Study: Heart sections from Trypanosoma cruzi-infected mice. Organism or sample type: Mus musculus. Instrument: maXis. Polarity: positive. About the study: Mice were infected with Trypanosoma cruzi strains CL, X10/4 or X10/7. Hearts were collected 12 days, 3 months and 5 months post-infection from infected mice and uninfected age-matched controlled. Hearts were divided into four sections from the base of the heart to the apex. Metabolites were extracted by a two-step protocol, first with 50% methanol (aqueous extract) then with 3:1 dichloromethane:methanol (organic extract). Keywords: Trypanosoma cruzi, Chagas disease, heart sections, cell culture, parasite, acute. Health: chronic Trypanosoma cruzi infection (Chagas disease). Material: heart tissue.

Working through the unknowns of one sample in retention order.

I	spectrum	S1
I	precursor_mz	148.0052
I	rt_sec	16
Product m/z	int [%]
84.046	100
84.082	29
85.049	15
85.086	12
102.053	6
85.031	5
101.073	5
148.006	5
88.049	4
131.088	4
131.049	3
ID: Ion formula probably C4H6NO3S+. This scan alone may not settle the call. Much of the strong signal is not assigned to this ion.

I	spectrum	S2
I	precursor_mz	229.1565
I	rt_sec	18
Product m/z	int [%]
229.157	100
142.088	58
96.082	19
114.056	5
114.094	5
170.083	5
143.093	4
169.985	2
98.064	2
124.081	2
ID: Tentatively Tmap, CC(C(=O)N1CCCC1C(=O)[O-])[N+](C)(C)C (C11H21N2O3, [M]+).
Peak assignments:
229.157 = C11H21N2O3+ (precursor)
170.083 = C8H12NO3+ loss of C3H9N
142.088 = C7H12NO2+ loss of C4H9NO
114.056 = C5H8NO2+ loss of C6H13NO
96.082 = C6H10N+ loss of C5H11NO3
Ranked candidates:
Tmap, CC(C(=O)N1CCCC1C(=O)[O-])[N+](C)(C)C as [M]+ (0.69)
C[N+](C)(C)CCC(=O)N1CCCC1C(=O)O as [M]+ (in silico) (0.03)
other (0.28)

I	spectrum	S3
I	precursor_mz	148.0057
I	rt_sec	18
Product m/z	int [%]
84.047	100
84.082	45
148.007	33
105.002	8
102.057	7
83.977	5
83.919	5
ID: Ion formula probably C4H6NO3S+. Much of the strong signal is not assigned to this ion.

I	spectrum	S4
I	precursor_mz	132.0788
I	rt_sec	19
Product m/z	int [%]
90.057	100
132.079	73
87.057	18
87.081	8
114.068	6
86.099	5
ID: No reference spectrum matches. No formula scored well. Precursor loses CH3NO to 87.057. Fragments with one fitting formula: 87.057 C3H7N2O+.

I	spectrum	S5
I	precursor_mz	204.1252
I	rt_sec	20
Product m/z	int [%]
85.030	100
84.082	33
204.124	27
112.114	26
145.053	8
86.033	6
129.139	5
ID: Ion formula probably C9H18NO4+. This scan alone may not settle the call. Much of the strong signal is not assigned to this ion.

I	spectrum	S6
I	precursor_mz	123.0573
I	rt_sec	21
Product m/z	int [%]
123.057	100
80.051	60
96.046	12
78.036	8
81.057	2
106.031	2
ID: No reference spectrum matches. No formula scored well. Precursor loses HCN to 96.046, HNCO to 80.051, CH3NO to 78.036.

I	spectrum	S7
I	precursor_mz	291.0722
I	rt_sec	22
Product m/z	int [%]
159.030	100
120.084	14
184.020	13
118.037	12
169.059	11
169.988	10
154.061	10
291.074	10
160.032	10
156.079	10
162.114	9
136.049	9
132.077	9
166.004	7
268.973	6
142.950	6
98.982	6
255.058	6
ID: Tentatively Inosine, O=c1nc[nH]c2c1ncn2C1OC(CO)C(O)C1O (C10H12N4O5, [M+Na]+). This scan alone may not settle the call.
Peak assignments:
156.079 = C9H11NNa+ loss of CHN3O5
118.037 = C4H5N3Na+ loss of C6H7NO5
Ranked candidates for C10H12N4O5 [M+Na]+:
Inosine, O=c1nc[nH]c2c1ncn2C1OC(CO)C(O)C1O (0.69)
Allopurinol riboside, OCC1OC(n2ncc3c(O)ncnc32)C(O)C1O (0.04)
other (0.27)

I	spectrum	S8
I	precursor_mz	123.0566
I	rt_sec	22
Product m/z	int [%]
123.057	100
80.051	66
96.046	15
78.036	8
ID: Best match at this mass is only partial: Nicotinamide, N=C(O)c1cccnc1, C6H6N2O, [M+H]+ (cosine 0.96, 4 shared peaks). Candidate ion formulas, none certain: C6H7N2O+ (74% of fragment height). The first would be C6H6N2O as [M+H]+. Assuming C6H7N2O+: fragments: 96.046 C5H6NO+, 80.051 C5H6N+. Precursor loses HCN to 96.046, HNCO to 80.051, CH3NO to 78.036.
